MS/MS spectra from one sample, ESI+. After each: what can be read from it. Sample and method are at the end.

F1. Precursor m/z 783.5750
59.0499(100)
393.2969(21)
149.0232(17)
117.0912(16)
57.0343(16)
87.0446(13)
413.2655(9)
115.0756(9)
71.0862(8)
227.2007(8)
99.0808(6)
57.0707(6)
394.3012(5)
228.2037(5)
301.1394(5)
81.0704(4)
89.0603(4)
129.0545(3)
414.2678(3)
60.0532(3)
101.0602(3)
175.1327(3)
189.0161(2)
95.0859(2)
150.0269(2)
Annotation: Small ions: 117.0912 C6H13O2+, 115.0756 C6H11O2+, 99.0808 C6H11O+, 87.0446 C4H7O2+, 71.0862 C5H11+, 59.0499 C3H7O+, 57.0707 C4H9+, 57.0343 C3H5O+. No formula scored well. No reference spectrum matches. RT = 2689 s

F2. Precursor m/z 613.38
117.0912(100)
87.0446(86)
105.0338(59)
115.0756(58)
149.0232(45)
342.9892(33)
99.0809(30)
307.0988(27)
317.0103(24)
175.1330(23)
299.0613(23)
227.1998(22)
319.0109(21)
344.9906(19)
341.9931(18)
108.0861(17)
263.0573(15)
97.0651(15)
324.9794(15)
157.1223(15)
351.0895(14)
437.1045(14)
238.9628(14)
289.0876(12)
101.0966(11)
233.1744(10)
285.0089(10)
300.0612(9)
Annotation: Small ions: 117.0912 C6H13O2+, 115.0756 C6H11O2+, 101.0966 C6H13O+, 99.0809 C6H11O+, 97.0651 C6H9O+, 87.0446 C4H7O2+. No formula scored well. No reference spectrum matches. RT = 2689 s

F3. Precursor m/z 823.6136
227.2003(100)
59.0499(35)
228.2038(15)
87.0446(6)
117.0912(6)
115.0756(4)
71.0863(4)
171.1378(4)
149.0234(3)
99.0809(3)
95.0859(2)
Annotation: Small ions: 117.0912 C6H13O2+, 87.0446 C4H7O2+, 59.0499 C3H7O+. No formula scored well. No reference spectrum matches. RT = 2690 s

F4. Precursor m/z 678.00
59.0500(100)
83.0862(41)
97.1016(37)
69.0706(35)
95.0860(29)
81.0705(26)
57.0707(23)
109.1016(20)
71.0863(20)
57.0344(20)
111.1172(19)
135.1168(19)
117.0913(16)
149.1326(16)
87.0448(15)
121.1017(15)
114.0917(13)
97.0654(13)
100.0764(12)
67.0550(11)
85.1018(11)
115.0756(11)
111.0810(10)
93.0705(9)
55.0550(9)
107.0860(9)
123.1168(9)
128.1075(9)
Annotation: Small ions: 128.1075 C7H14NO+, 121.1017 C9H13+, 117.0913 C6H13O2+, 115.0756 C6H11O2+, 114.0917 C6H12NO+, 111.1172 C8H15+, 111.0810 C7H11O+, 109.1016 C8H13+, 107.0860 C8H11+, 100.0764 C5H10NO+, 97.1016 C7H13+, 97.0654 C6H9O+, 95.0860 C7H11+, 93.0705 C7H9+, 87.0448 C4H7O2+, 85.1018 C6H13+, 83.0862 C6H11+, 81.0705 C6H9+, 71.0863 C5H11+, 69.0706 C5H9+, 67.0550 C5H7+, 59.0500 C3H7O+, 55.0550 C4H7+. No formula scored well. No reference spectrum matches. RT = 2692 s

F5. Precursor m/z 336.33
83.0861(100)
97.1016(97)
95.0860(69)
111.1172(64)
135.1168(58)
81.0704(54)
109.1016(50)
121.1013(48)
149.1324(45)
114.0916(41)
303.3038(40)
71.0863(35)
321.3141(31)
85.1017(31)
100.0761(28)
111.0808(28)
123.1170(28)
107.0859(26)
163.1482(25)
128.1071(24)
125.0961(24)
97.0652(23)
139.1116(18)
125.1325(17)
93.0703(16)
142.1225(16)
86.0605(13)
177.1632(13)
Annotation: Small ions: 128.1071 C7H14NO+, 123.1170 C9H15+, 121.1013 C9H13+, 114.0916 C6H12NO+, 111.1172 C8H15+, 111.0808 C7H11O+, 109.1016 C8H13+, 107.0859 C8H11+, 100.0761 C5H10NO+, 97.1016 C7H13+, 97.0652 C6H9O+, 95.0860 C7H11+, 93.0703 C7H9+, 86.0605 C4H8NO+, 85.1017 C6H13+, 83.0861 C6H11+, 81.0704 C6H9+, 71.0863 C5H11+. No formula scored well. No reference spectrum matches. RT = 2693 s

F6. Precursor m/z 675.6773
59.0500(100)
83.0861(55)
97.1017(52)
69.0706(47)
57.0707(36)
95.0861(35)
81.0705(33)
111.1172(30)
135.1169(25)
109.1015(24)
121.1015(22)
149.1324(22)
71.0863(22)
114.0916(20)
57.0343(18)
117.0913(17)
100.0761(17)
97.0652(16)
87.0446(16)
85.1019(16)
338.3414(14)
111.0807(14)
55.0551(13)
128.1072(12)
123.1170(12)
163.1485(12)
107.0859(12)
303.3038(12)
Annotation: Small ions: 163.1485 C12H19+, 128.1072 C7H14NO+, 123.1170 C9H15+, 121.1015 C9H13+, 117.0913 C6H13O2+, 114.0916 C6H12NO+, 111.1172 C8H15+, 111.0807 C7H11O+, 109.1015 C8H13+, 107.0859 C8H11+, 100.0761 C5H10NO+, 97.1017 C7H13+, 97.0652 C6H9O+, 95.0861 C7H11+, 87.0446 C4H7O2+, 85.1019 C6H13+, 83.0861 C6H11+, 81.0705 C6H9+, 71.0863 C5H11+, 69.0706 C5H9+, 59.0500 C3H7O+, 57.0707 C4H9+. No formula scored well. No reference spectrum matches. RT = 2695 s

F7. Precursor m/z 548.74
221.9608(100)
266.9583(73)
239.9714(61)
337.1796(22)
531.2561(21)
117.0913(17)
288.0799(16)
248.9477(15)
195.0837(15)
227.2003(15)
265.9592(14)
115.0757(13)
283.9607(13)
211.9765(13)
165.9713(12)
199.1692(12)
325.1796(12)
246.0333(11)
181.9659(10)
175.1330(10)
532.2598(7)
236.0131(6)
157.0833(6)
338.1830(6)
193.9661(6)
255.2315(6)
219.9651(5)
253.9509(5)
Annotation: Small ions: 117.0913 C6H13O2+, 115.0757 C6H11O2+. No formula scored well. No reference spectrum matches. RT = 2697 s

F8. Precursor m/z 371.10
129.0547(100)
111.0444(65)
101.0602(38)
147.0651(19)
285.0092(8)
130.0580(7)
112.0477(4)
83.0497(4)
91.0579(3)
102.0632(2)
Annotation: Small ions: 111.0444 C6H7O2+, 101.0602 C5H9O2+. No formula scored well. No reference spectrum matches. RT = 2698 s

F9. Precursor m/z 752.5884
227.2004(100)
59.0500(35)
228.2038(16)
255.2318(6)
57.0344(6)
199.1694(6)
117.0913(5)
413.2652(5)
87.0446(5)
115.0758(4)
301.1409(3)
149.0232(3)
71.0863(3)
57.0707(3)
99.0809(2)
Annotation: Small ions: 117.0913 C6H13O2+, 59.0500 C3H7O+. No formula scored well. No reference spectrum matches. RT = 2698 s

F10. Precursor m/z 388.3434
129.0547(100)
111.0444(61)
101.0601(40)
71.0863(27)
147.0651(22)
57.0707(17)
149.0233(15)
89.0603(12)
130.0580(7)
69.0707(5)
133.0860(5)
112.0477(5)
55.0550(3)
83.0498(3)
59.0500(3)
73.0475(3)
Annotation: Small ions: 111.0444 C6H7O2+, 101.0601 C5H9O2+, 89.0603 C4H9O2+, 71.0863 C5H11+, 69.0707 C5H9+, 57.0707 C4H9+. No formula scored well. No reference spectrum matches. RT = 2703 s

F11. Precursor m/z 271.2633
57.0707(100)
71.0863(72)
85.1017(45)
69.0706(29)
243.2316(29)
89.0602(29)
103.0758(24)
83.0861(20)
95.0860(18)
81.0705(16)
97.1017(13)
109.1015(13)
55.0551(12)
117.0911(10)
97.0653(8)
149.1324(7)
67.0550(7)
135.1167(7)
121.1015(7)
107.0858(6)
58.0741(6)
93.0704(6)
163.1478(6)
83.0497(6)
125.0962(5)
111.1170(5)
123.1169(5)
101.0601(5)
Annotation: Small ions: 111.1170 C8H15+, 103.0758 C5H11O2+, 97.1017 C7H13+, 89.0602 C4H9O2+, 85.1017 C6H13+, 83.0861 C6H11+, 71.0863 C5H11+, 69.0706 C5H9+, 67.0550 C5H7+, 55.0551 C4H7+. Possible markers: 89.0602 (polyethylene glycol unit). No formula scored well. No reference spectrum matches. RT = 2703 s

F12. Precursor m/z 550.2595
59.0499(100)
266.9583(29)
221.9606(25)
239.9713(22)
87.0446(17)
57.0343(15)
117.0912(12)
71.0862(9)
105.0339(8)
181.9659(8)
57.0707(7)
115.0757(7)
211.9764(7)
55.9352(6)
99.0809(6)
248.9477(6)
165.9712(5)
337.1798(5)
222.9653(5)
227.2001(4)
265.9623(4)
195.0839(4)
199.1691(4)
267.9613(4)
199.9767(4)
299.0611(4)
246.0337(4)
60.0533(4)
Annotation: Small ions: 117.0912 C6H13O2+, 115.0757 C6H11O2+, 99.0809 C6H11O+, 87.0446 C4H7O2+, 71.0862 C5H11+, 59.0499 C3H7O+, 57.0707 C4H9+, 57.0343 C3H5O+. No formula scored well. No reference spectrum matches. RT = 2704 s

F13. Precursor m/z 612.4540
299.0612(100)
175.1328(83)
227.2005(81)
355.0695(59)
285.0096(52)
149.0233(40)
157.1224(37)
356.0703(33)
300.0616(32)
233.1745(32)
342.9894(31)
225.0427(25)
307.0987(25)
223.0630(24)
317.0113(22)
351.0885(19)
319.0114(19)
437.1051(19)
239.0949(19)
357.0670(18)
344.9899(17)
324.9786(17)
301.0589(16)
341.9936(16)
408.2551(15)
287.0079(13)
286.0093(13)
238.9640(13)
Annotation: Reads as siloxane background ion. A better scan would help confirm this. RT = 2704 s

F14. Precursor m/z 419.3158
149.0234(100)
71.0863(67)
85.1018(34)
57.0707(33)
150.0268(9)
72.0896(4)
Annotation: Small ions: 85.1018 C6H13+, 71.0863 C5H11+. No formula scored well. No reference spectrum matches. RT = 2705 s

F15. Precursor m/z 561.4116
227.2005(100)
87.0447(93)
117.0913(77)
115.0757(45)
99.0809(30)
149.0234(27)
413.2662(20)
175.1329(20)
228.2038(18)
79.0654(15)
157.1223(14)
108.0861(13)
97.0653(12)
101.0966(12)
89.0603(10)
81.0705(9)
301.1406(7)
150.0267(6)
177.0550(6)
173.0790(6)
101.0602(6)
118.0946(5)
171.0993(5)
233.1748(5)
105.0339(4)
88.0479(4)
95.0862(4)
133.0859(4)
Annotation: Small ions: 117.0913 C6H13O2+, 115.0757 C6H11O2+, 101.0966 C6H13O+, 101.0602 C5H9O2+, 99.0809 C6H11O+, 97.0653 C6H9O+, 89.0603 C4H9O2+, 87.0447 C4H7O2+, 81.0705 C6H9+. No formula scored well. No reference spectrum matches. RT = 2705 s

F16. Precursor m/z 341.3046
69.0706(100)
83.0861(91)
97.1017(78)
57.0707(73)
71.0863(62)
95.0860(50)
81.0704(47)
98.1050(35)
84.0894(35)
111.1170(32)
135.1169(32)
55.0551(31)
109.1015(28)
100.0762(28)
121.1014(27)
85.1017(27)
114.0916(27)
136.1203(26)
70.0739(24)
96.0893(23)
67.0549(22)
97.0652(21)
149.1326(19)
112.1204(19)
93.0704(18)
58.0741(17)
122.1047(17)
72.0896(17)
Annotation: Small ions: 121.1014 C9H13+, 114.0916 C6H12NO+, 111.1170 C8H15+, 109.1015 C8H13+, 100.0762 C5H10NO+, 97.1017 C7H13+, 97.0652 C6H9O+, 95.0860 C7H11+, 93.0704 C7H9+, 85.1017 C6H13+, 83.0861 C6H11+, 81.0704 C6H9+, 71.0863 C5H11+, 69.0706 C5H9+, 67.0549 C5H7+, 57.0707 C4H9+. No formula scored well. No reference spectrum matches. RT = 2705 s

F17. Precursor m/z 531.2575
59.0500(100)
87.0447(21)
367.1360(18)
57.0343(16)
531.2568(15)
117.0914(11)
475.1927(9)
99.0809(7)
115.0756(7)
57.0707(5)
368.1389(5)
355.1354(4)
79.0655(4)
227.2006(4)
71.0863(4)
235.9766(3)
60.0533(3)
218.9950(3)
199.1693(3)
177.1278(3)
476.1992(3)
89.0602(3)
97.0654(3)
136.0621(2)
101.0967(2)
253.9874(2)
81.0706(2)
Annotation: Small ions: 117.0914 C6H13O2+, 115.0756 C6H11O2+, 99.0809 C6H11O+, 87.0447 C4H7O2+, 59.0500 C3H7O+. No formula scored well. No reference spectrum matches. RT = 2706 s

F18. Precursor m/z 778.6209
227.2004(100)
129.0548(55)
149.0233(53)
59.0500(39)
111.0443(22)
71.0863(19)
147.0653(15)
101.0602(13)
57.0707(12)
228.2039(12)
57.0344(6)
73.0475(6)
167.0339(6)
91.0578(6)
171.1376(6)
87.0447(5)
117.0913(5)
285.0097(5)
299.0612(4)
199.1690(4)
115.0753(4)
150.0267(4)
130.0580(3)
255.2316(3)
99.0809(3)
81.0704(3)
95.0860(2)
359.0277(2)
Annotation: Small ions: 117.0913 C6H13O2+, 111.0443 C6H7O2+, 101.0602 C5H9O2+, 87.0447 C4H7O2+, 71.0863 C5H11+, 59.0500 C3H7O+, 57.0707 C4H9+. No formula scored well. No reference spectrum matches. RT = 2707 s

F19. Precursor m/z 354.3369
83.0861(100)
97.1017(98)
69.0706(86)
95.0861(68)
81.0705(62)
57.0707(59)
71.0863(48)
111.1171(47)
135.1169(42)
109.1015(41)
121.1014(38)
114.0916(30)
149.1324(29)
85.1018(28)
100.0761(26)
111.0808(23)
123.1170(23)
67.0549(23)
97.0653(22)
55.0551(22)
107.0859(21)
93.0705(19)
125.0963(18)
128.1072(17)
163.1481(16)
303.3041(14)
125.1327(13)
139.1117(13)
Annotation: Small ions: 128.1072 C7H14NO+, 125.1327 C9H17+, 125.0963 C8H13O+, 123.1170 C9H15+, 121.1014 C9H13+, 114.0916 C6H12NO+, 111.1171 C8H15+, 111.0808 C7H11O+, 109.1015 C8H13+, 107.0859 C8H11+, 100.0761 C5H10NO+, 97.1017 C7H13+, 97.0653 C6H9O+, 95.0861 C7H11+, 93.0705 C7H9+, 85.1018 C6H13+, 83.0861 C6H11+, 81.0705 C6H9+, 71.0863 C5H11+, 69.0706 C5H9+, 67.0549 C5H7+, 57.0707 C4H9+. No formula scored well. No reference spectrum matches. RT = 2707 s

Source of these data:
Sample origin: Theonella swinhoei
Acquired on: Q Exactive
Strain: yellow chemotype
Material: whole sponge
Project: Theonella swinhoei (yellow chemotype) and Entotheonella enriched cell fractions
